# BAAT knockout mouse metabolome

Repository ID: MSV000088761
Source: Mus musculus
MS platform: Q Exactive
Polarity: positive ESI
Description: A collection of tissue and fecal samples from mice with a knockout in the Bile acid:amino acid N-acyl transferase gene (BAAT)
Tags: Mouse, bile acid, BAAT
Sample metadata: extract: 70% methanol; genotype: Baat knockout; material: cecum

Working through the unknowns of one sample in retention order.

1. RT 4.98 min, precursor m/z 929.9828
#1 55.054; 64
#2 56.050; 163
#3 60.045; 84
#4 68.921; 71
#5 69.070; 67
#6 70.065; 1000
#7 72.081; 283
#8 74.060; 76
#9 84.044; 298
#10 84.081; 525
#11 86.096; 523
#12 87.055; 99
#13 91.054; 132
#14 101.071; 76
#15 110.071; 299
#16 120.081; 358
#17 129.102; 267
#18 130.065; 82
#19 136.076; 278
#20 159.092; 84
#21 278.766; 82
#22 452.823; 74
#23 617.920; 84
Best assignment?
Low-mass fragments fit 136.076 C8H10NO+, 130.065 C9H8N+, 129.102 C6H13N2O+, 120.081 C8H10N+, 110.071 C5H8N3+, 101.071 C4H9N2O+, 91.054 C7H7+, 87.055 C3H7N2O+, 86.096 C5H12N+, 84.081 C5H10N+, 84.044 C4H6NO+, 74.060 C3H8NO+, 72.081 C4H10N+, 70.065 C4H8N+, 69.070 C5H9+, 60.045 C2H6NO+, 56.050 C3H6N+, 55.054 C4H7+. Commonly read as 136.076 (tyrosine immonium), 120.081 (phenylalanine immonium), 110.071 (histidine immonium), though other structures fit. No confident formula. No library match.

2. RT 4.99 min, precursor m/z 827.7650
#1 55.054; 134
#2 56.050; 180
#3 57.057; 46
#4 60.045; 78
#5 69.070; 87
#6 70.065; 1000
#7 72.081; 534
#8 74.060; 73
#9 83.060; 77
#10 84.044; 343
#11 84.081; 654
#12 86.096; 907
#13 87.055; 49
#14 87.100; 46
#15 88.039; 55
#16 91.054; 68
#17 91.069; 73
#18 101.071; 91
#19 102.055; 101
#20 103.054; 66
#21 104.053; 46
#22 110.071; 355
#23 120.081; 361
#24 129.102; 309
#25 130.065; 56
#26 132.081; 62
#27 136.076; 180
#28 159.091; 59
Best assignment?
Low-mass fragments fit 159.091 C10H11N2+, 136.076 C8H10NO+, 132.081 C9H10N+, 130.065 C9H8N+, 129.102 C6H13N2O+, 120.081 C8H10N+, 110.071 C5H8N3+, 103.054 C8H7+, 102.055 C4H8NO2+, 101.071 C4H9N2O+, 91.054 C7H7+, 88.039 C3H6NO2+, 86.096 C5H12N+, 84.081 C5H10N+, 84.044 C4H6NO+, 83.060 C4H7N2+, 74.060 C3H8NO+, 72.081 C4H10N+, 70.065 C4H8N+, 69.070 C5H9+, 60.045 C2H6NO+, 56.050 C3H6N+, 55.054 C4H7+. Commonly read as 136.076 (tyrosine immonium), 120.081 (phenylalanine immonium), 110.071 (histidine immonium), though other structures fit. No confident formula. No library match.

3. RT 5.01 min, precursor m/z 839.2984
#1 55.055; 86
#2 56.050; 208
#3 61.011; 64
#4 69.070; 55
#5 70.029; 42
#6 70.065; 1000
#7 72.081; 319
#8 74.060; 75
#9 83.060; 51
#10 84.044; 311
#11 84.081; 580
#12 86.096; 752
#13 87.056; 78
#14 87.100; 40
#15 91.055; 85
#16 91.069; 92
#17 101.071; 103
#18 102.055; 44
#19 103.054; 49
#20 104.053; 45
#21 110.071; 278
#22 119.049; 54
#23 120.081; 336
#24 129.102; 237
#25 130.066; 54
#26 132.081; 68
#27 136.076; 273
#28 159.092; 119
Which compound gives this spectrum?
Low-mass fragments fit 159.092 C10H11N2+, 136.076 C8H10NO+, 132.081 C9H10N+, 130.066 C9H8N+, 129.102 C6H13N2O+, 120.081 C8H10N+, 110.071 C5H8N3+, 101.071 C4H9N2O+, 91.055 C7H7+, 87.056 C3H7N2O+, 86.096 C5H12N+, 84.081 C5H10N+, 84.044 C4H6NO+, 83.060 C4H7N2+, 74.060 C3H8NO+, 72.081 C4H10N+, 70.065 C4H8N+, 69.070 C5H9+, 56.050 C3H6N+, 55.055 C4H7+. Commonly read as 136.076 (tyrosine immonium), 120.081 (phenylalanine immonium), 110.071 (histidine immonium), though other structures fit. No confident formula. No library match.

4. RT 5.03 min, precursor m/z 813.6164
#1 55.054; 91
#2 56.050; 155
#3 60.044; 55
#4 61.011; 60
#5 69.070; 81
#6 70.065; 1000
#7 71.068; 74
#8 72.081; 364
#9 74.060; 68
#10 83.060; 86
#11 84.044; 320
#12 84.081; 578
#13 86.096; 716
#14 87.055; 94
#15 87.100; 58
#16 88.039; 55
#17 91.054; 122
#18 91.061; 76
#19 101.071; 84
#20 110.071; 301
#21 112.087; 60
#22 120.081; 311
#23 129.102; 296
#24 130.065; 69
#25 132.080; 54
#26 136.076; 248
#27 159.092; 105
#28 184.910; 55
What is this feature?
Low-mass fragments fit 159.092 C10H11N2+, 136.076 C8H10NO+, 132.080 C9H10N+, 130.065 C9H8N+, 129.102 C6H13N2O+, 120.081 C8H10N+, 112.087 C5H10N3+, 110.071 C5H8N3+, 101.071 C4H9N2O+, 91.054 C7H7+, 88.039 C3H6NO2+, 87.055 C3H7N2O+, 86.096 C5H12N+, 84.081 C5H10N+, 84.044 C4H6NO+, 83.060 C4H7N2+, 74.060 C3H8NO+, 72.081 C4H10N+, 70.065 C4H8N+, 69.070 C5H9+, 60.044 C2H6NO+, 56.050 C3H6N+, 55.054 C4H7+. Commonly read as 136.076 (tyrosine immonium), 120.081 (phenylalanine immonium), 110.071 (histidine immonium), though other structures fit. No confident formula. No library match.

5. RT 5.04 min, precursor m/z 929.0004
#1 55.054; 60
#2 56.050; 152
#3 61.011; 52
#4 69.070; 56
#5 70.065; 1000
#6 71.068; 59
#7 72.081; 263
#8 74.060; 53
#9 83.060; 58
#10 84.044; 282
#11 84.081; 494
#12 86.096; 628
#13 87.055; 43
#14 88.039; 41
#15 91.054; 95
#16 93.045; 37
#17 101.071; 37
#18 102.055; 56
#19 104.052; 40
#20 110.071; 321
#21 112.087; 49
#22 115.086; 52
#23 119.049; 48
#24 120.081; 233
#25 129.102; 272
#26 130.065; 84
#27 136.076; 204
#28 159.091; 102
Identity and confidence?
Low-mass fragments fit 159.091 C10H11N2+, 136.076 C8H10NO+, 130.065 C9H8N+, 129.102 C6H13N2O+, 120.081 C8H10N+, 115.086 C5H11N2O+, 110.071 C5H8N3+, 102.055 C4H8NO2+, 91.054 C7H7+, 86.096 C5H12N+, 84.081 C5H10N+, 84.044 C4H6NO+, 83.060 C4H7N2+, 74.060 C3H8NO+, 72.081 C4H10N+, 70.065 C4H8N+, 69.070 C5H9+, 56.050 C3H6N+, 55.054 C4H7+. Commonly read as 136.076 (tyrosine immonium), 120.081 (phenylalanine immonium), 110.071 (histidine immonium), though other structures fit. No confident formula. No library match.

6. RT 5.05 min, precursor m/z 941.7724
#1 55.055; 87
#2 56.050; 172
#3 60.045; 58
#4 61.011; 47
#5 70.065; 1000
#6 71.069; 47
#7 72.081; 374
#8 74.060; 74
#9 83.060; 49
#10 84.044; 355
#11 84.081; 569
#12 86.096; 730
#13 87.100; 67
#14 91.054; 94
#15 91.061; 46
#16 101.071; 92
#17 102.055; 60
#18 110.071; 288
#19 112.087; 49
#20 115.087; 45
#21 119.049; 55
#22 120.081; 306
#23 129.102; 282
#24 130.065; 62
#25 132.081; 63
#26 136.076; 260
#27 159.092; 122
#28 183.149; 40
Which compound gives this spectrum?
Low-mass fragments fit 159.092 C10H11N2+, 136.076 C8H10NO+, 132.081 C9H10N+, 130.065 C9H8N+, 129.102 C6H13N2O+, 120.081 C8H10N+, 110.071 C5H8N3+, 102.055 C4H8NO2+, 101.071 C4H9N2O+, 91.054 C7H7+, 86.096 C5H12N+, 84.081 C5H10N+, 84.044 C4H6NO+, 74.060 C3H8NO+, 72.081 C4H10N+, 70.065 C4H8N+, 60.045 C2H6NO+, 56.050 C3H6N+, 55.055 C4H7+. Commonly read as 136.076 (tyrosine immonium), 120.081 (phenylalanine immonium), 110.071 (histidine immonium), though other structures fit. No confident formula. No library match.

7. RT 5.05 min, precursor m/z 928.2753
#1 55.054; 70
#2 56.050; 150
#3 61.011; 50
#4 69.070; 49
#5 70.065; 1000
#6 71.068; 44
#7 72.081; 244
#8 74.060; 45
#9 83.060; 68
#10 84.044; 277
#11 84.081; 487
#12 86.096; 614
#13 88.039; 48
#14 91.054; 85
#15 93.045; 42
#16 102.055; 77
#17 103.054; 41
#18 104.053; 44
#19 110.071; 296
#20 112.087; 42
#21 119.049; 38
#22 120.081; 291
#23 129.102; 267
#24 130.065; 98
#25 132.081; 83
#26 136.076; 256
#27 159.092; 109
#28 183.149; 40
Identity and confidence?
Low-mass fragments fit 159.092 C10H11N2+, 136.076 C8H10NO+, 132.081 C9H10N+, 130.065 C9H8N+, 129.102 C6H13N2O+, 120.081 C8H10N+, 110.071 C5H8N3+, 102.055 C4H8NO2+, 91.054 C7H7+, 86.096 C5H12N+, 84.081 C5H10N+, 84.044 C4H6NO+, 83.060 C4H7N2+, 72.081 C4H10N+, 70.065 C4H8N+, 56.050 C3H6N+, 55.054 C4H7+. Commonly read as 136.076 (tyrosine immonium), 120.081 (phenylalanine immonium), 110.071 (histidine immonium), though other structures fit. No confident formula. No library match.

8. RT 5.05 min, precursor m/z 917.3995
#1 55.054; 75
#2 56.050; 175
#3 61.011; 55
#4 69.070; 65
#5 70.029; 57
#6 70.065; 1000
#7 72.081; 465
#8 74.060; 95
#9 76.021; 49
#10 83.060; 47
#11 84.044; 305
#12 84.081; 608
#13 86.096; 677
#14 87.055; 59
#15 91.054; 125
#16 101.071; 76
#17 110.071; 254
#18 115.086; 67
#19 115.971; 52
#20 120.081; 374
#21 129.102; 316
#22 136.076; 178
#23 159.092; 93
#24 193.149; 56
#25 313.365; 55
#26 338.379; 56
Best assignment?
Low-mass fragments fit 159.092 C10H11N2+, 136.076 C8H10NO+, 129.102 C6H13N2O+, 120.081 C8H10N+, 115.086 C5H11N2O+, 110.071 C5H8N3+, 101.071 C4H9N2O+, 91.054 C7H7+, 87.055 C3H7N2O+, 86.096 C5H12N+, 84.081 C5H10N+, 84.044 C4H6NO+, 74.060 C3H8NO+, 72.081 C4H10N+, 70.065 C4H8N+, 70.029 C3H4NO+, 69.070 C5H9+, 56.050 C3H6N+, 55.054 C4H7+. Commonly read as 136.076 (tyrosine immonium), 120.081 (phenylalanine immonium), 110.071 (histidine immonium), though other structures fit. No confident formula. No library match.
